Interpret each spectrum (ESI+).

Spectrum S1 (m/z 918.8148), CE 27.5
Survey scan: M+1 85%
strong (33-100%): m/z 90.092
medium (8-33%): m/z 603.536 [C39H71O4+],121.102,109.102 [C8H13+],95.086 [C7H11+],83.086 [C6H11+],81.071 [C6H9+]
weak (0-8%): m/z 619.530,617.515,605.550,601.521 [C39H69O4+],339.290,265.253 [C18H33O+],149.133,137.133,135.117,123.117,116.071,115.087,111.117 [C8H15+],97.102 [C7H13+],90.056,85.102,73.066 [C4H9O+],71.086,70.066,69.071 [C5H9+],67.055 [C5H7+]
Best ion formula, uncertain: C57H108NO7+. This spectrum alone may not be enough to confirm it. Confidence 0.64. Retention time: 19.4 min.

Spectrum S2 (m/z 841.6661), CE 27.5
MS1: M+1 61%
strong (33-100%): m/z 261.222 [C18H29O+],135.117,109.102 [C8H13+],96.965,95.086 [C7H11+],83.086 [C6H11+],81.071 [C6H9+],71.086 [C5H11+],67.055 [C5H7+]
medium (8-33%): m/z 599.503,585.490 [C38H65O4+],317.248 [C21H33O2+],173.133 [C13H17+],163.149 [C12H19+],161.133 [C12H17+],159.117 [C12H15+],149.133,137.133,123.117,121.102,119.086 [C9H11+],111.117 [C8H15+],107.086 [C8H11+],97.102 [C7H13+],96.962,93.071 [C7H9+],85.102 [C6H13+],69.071 [C5H9+]
Best ion formula, uncertain: C51H94KO6+. Retention time: 19.4 min.

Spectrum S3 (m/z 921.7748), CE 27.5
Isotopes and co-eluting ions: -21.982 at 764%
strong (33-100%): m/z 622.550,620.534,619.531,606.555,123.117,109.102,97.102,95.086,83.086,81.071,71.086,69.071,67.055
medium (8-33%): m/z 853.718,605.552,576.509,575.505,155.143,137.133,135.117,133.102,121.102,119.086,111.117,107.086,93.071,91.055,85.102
The ion is C59H102NO6+. Likely class: Glycerolipids. What was isolated is the M+1 isotope of that ion. Confidence 0.96. Retention time: 19.4 min.

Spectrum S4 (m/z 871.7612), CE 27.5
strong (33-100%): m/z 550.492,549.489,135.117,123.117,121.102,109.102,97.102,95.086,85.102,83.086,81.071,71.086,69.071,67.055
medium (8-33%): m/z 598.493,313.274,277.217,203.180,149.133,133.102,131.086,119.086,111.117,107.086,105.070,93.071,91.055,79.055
Best ion formula, uncertain: C55H100NO6+. Retention time: 19.4 min.

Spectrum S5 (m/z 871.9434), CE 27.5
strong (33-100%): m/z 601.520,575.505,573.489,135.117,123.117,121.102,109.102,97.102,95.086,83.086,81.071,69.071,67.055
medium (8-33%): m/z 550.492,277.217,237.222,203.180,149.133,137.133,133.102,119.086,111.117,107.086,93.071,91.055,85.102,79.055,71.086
Low-mass fragments fit 133.102 C10H13+, 119.086 C9H11+, 111.117 C8H15+, 109.102 C8H13+, 107.086 C8H11+, 97.102 C7H13+, 95.086 C7H11+, 93.071 C7H9+, 91.055 C7H7+, 85.102 C6H13+, 83.086 C6H11+, 81.071 C6H9+, 79.055 C6H7+, 71.086 C5H11+, 69.071 C5H9+, 67.055 C5H7+. Possible markers: 91.055 (benzyl or tropylium). No formula scored well. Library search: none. The spectrum may be mixed. Retention time: 19.4 min.

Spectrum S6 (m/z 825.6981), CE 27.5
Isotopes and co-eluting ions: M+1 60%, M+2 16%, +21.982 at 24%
strong (33-100%): m/z 825.696 [C51H94NaO6+ (precursor)]
medium (8-33%): m/z 571.471 [C35H64NaO4+],569.456 [C35H62NaO4+],549.489,547.474,543.440 [C33H60NaO4+],521.458,95.086 [C7H11+]
weak (0-8%): m/z 625.518 [C39H70NaO4+],599.502 [C37H68NaO4+],597.487 [C37H66NaO4+],577.521,575.505,265.253 [C18H33O+],237.222 [C16H29O+],137.133,135.117,123.117,121.102,111.117 [C8H15+],109.102 [C8H13+],97.102 [C7H13+],85.101 [C6H13+],83.086 [C6H11+],81.070 [C6H9+],71.086 [C5H11+],69.070 [C5H9+],67.055 [C5H7+]
C51H94NaO6+; most likely C51H94O6 as [M+Na]+. No structure assigned. A better scan would help confirm this. Confidence 0.85. Retention time: 19.5 min.

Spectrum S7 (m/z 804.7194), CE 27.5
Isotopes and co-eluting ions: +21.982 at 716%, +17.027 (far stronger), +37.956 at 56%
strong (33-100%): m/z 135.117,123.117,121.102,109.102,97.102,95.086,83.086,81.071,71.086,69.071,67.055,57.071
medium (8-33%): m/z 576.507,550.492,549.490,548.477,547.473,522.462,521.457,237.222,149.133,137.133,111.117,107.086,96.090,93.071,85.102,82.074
Best ion formula, uncertain: C51H95O6+. Retention time: 19.5 min.

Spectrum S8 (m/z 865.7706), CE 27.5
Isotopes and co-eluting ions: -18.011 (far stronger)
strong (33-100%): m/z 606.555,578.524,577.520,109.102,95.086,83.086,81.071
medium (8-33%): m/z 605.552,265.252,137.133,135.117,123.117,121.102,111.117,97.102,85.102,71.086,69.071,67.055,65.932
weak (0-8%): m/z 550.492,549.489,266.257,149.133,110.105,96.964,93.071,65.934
Low-mass fragments fit 111.117 C8H15+, 109.102 C8H13+, 97.102 C7H13+, 95.086 C7H11+, 93.071 C7H9+, 85.102 C6H13+, 83.086 C6H11+, 81.071 C6H9+, 71.086 C5H11+, 69.071 C5H9+, 67.055 C5H7+. No formula scored well. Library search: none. Retention time: 19.5 min.

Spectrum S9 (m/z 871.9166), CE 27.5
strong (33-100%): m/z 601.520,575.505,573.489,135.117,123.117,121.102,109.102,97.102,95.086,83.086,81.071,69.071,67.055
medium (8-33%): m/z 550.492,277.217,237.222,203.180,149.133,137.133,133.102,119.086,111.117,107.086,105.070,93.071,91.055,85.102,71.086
Low-mass fragments fit 133.102 C10H13+, 119.086 C9H11+, 111.117 C8H15+, 109.102 C8H13+, 107.086 C8H11+, 105.070 C8H9+, 97.102 C7H13+, 95.086 C7H11+, 93.071 C7H9+, 91.055 C7H7+, 85.102 C6H13+, 83.086 C6H11+, 81.071 C6H9+, 71.086 C5H11+, 69.071 C5H9+, 67.055 C5H7+. Possible markers: 91.055 (benzyl or tropylium). No formula scored well. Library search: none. The spectrum may be mixed. Retention time: 19.5 min.

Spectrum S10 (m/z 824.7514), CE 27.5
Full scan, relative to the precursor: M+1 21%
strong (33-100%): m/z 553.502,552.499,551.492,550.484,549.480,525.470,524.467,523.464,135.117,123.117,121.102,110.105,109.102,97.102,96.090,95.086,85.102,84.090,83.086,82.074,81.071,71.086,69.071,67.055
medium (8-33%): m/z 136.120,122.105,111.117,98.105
Low-mass fragments fit 111.117 C8H15+, 109.102 C8H13+, 97.102 C7H13+, 95.086 C7H11+, 85.102 C6H13+, 83.086 C6H11+, 81.071 C6H9+, 71.086 C5H11+, 69.071 C5H9+, 67.055 C5H7+. No formula scored well. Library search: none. Retention time: 19.5 min.

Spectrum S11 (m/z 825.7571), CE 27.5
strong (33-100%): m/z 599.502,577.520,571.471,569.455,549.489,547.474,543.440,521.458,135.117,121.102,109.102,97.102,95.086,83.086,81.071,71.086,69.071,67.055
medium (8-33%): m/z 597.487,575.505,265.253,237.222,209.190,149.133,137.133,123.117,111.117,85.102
Low-mass fragments fit 111.117 C8H15+, 109.102 C8H13+, 97.102 C7H13+, 95.086 C7H11+, 85.102 C6H13+, 83.086 C6H11+, 81.071 C6H9+, 71.086 C5H11+, 69.071 C5H9+, 67.055 C5H7+. No formula scored well. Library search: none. The spectrum may be mixed. Retention time: 19.5 min.

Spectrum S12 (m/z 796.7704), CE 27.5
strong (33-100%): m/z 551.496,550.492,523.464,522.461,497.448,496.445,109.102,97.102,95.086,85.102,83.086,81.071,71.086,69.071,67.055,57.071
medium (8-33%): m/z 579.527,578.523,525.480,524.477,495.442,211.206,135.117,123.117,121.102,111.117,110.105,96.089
Low-mass fragments fit 111.117 C8H15+, 109.102 C8H13+, 97.102 C7H13+, 95.086 C7H11+, 85.102 C6H13+, 83.086 C6H11+, 81.071 C6H9+, 71.086 C5H11+, 69.071 C5H9+, 67.055 C5H7+. No formula scored well. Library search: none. The spectrum may be mixed. Retention time: 19.5 min.

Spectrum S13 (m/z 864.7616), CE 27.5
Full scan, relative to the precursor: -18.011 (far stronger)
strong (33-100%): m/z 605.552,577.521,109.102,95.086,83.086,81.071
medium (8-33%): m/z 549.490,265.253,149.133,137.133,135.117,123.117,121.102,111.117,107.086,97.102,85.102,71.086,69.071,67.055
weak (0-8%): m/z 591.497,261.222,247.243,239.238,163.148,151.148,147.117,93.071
Low-mass fragments fit 163.148 C12H19+, 151.148 C11H19+, 147.117 C11H15+, 111.117 C8H15+, 109.102 C8H13+, 107.086 C8H11+, 97.102 C7H13+, 95.086 C7H11+, 93.071 C7H9+, 85.102 C6H13+, 83.086 C6H11+, 81.071 C6H9+, 71.086 C5H11+, 69.071 C5H9+, 67.055 C5H7+. No formula scored well. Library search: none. Retention time: 19.5 min.

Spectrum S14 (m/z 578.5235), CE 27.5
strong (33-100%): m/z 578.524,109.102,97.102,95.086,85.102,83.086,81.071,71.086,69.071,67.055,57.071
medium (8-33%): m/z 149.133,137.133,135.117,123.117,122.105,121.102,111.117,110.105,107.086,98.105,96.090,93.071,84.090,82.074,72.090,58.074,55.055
Best ion formula, uncertain: C37H69O4+. Retention time: 19.5 min.

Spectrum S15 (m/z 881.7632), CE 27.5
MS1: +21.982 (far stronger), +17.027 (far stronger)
strong (33-100%): m/z 881.760 [C57H101O6+ (precursor)],599.505 [C39H67O4+],543.478 [C36H63O3+],525.468 [C36H61O2+],339.290,135.117,121.102,109.102 [C8H13+],97.102 [C7H13+],95.086 [C7H11+],83.086 [C6H11+],81.071 [C6H9+],69.071 [C5H9+],67.055 [C5H7+]
medium (8-33%): m/z 265.253 [C18H33O+],261.222 [C18H29O+],163.148 [C12H19+],161.133 [C12H17+],149.133,147.117 [C11H15+],137.133,133.102 [C10H13+],123.117,119.086 [C9H11+],111.117 [C8H15+],107.086 [C8H11+],93.071 [C7H9+],79.055 [C6H7+]
Best ion formula, uncertain: C57H101O6+. Retention time: 19.5 min.

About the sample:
Source: Homo sapiens
Mass spectrometer: Thermo Q Exactive Orbitrap
Study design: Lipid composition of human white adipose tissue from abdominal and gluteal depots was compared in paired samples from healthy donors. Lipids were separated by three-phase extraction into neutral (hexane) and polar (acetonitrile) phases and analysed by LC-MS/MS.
Material: adipose tissue
Clinical group: healthy
Extract: hexane phase (neutral lipids)
Sample: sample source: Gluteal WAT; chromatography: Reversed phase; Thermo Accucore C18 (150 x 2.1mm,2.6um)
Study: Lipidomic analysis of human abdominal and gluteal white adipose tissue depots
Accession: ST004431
